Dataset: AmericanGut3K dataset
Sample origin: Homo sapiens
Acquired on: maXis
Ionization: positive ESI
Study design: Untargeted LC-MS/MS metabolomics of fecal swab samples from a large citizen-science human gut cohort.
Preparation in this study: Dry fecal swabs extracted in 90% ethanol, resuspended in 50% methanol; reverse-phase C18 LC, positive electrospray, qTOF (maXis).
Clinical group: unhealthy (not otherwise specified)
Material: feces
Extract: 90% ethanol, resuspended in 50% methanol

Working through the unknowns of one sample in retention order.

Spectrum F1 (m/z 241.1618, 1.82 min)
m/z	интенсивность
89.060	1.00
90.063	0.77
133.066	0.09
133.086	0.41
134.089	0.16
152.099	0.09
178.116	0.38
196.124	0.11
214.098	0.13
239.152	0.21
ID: Unassigned.

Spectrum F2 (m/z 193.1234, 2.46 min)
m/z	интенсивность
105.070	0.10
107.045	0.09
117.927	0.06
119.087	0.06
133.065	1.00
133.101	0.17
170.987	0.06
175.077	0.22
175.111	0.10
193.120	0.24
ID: Precursor loses H2O to 175.111. Low-mass fragments fit 105.070 C8H9+.

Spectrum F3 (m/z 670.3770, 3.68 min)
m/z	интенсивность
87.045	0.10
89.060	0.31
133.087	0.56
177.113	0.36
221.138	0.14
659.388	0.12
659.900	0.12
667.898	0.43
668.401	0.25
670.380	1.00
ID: Tentative composition C32H57NNaO12+. This ion alone may not settle the call. Confidence 0.80.
Peak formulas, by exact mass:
  m/z 87.045 C4H7O2+
  m/z 89.060 C4H9O2+
  m/z 221.138 C10H21O5+
  m/z 670.380 precursor

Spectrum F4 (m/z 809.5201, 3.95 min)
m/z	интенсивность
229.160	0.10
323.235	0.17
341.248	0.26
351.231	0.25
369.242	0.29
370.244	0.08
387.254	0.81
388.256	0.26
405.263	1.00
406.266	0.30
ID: The ion is C48H73O10+.

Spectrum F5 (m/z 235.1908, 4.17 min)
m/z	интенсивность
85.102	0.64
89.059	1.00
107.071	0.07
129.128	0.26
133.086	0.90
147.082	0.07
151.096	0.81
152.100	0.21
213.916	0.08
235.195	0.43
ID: [M+H]+ of C12H26O4; best candidate, uncertain: 2-[2-(2-hexoxyethoxy)ethoxy]ethanol, CCCCCCOCCOCCOCCO. Likely class: Organooxygen compounds. Confidence 0.51.
Chance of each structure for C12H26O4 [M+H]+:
  51% 2-[2-(2-hexoxyethoxy)ethoxy]ethanol, CCCCCCOCCOCCOCCO
  11% 2-[2-[2-(4-methylpentoxy)ethoxy]ethoxy]ethanol, CC(C)CCCOCCOCCOCCO
  3% CCC(C)CCOCCOCCOCCO (in silico)
  35% other
Peak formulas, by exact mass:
  m/z 85.102 C6H13+
  m/z 89.059 C4H9O2+
  m/z 151.096 C6H15O4+ (C6H12 lost)

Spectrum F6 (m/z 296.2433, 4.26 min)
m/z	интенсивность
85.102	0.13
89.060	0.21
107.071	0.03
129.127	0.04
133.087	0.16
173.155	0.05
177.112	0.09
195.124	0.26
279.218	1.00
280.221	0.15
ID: Tentative composition C14H34NO5+. This ion alone may not settle the call.

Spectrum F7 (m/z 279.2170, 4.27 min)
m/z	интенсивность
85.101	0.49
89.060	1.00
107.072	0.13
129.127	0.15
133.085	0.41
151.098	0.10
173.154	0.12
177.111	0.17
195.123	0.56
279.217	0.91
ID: Tentative composition C14H31O5+. This ion alone may not settle the call. Confidence 0.76.
Peak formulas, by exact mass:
  m/z 85.101 C6H13+
  m/z 89.060 C4H9O2+
  m/z 129.127 C8H17O+
  m/z 173.154 C10H21O2+
  m/z 195.123 C8H19O5+ (C6H12 lost)
  m/z 279.217 precursor

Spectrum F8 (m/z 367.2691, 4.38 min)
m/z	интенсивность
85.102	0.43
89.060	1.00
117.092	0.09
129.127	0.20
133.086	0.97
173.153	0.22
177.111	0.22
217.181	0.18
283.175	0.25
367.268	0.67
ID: C18H39O7+; most likely C18H38O7 as [M+H]+. No structure assigned. A better scan would help confirm this. Confidence 0.77.
Chance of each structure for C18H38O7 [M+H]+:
  15% CCCCCCOCCOCCOCCOCCOCCOCCO
  7% CCC(CC)COCCOCCOCCOCCOCCOCCO
  5% CCC(C)CCOCCOCCOCCOCCOCCOCCO
  3% OCCCCCCCCOCCOCCOCCOCCOCCO
  3% CC(C)(C)CCOCCOCCOCCOCCOCCOCCO
  67% other
Peak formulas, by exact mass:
  m/z 85.102 C6H13+
  m/z 89.060 C4H9O2+
  m/z 129.127 C8H17O+
  m/z 173.153 C10H21O2+
  m/z 283.175 C12H27O7+ (C6H12 lost)
  m/z 367.268 precursor

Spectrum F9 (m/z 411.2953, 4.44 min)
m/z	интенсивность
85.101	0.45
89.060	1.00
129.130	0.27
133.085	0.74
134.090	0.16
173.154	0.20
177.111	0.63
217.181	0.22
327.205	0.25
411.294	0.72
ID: C20H43O8+; most likely C20H42O8 as [M+H]+. No structure assigned. Likely class: Organooxygen compounds. Confidence 0.78.
Chance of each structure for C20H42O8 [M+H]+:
  4% CC(C)(C)CCOCCOCCOCCOCCOCCOCCOCCO
  3% CCC(C)CCOCCOCCOCCOCCOCCOCCOCCO
  3% OCCCCCCCCOCCOCCOCCOCCOCCOCCO
  90% other
Peak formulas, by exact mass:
  m/z 85.101 C6H13+
  m/z 89.060 C4H9O2+
  m/z 173.154 C10H21O2+

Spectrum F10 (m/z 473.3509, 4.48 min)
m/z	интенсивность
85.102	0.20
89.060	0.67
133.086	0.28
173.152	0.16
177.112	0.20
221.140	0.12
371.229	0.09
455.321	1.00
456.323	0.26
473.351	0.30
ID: Low-mass fragments fit 89.060 C4H9O2+. Possible markers: 89.060 (polyethylene glycol unit).

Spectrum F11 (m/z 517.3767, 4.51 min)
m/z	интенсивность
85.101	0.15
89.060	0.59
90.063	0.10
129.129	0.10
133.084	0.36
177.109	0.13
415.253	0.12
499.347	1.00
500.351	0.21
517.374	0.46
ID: Low-mass fragments fit 89.060 C4H9O2+, 85.101 C6H13+. Possible markers: 89.060 (polyethylene glycol unit).

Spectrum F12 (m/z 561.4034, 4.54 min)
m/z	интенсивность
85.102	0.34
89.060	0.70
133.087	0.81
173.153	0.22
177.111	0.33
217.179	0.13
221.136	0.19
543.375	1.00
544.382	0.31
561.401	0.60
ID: Low-mass fragments fit 173.153 C10H21O2+, 89.060 C4H9O2+. Possible markers: 89.060 (polyethylene glycol unit).

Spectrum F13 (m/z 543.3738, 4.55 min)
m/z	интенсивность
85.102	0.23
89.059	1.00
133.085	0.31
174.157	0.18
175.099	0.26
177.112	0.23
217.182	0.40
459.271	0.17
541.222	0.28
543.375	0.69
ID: Tentative composition C26H55O11+.

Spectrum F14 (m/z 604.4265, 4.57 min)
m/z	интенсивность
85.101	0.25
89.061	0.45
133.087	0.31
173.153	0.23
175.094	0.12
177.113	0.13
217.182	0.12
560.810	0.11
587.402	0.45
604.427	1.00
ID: Tentative composition C28H62NO12+.

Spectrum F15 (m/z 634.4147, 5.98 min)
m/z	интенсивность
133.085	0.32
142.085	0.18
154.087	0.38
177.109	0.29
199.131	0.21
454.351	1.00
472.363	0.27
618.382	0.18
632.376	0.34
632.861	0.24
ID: Tentative composition C32H60NO11+. A better scan would help confirm this. Confidence 0.72.
Peak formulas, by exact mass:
  m/z 199.131 C11H19O3+
  m/z 454.351 C26H48NO5+
  m/z 472.363 C26H50NO6+
  m/z 618.382 C31H56NO11+ (CH4 lost)

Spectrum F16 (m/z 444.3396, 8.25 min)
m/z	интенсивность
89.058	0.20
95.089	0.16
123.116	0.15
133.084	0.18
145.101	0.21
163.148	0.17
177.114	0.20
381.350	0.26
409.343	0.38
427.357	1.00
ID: Low-mass fragments fit 163.148 C12H19+, 145.101 C11H13+, 123.116 C9H15+.

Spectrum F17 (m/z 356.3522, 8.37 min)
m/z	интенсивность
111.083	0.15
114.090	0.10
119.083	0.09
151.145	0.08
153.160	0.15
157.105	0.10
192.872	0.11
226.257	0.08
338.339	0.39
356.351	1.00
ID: C22H46NO2+; most likely C22H45NO2 as [M+H]+. No structure assigned.

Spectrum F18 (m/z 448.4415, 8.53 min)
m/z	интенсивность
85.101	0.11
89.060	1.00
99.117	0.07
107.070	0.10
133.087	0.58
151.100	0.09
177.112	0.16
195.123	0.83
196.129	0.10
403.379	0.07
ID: Low-mass fragments fit 107.070 C4H11O3+, 99.117 C7H15+, 85.101 C6H13+.
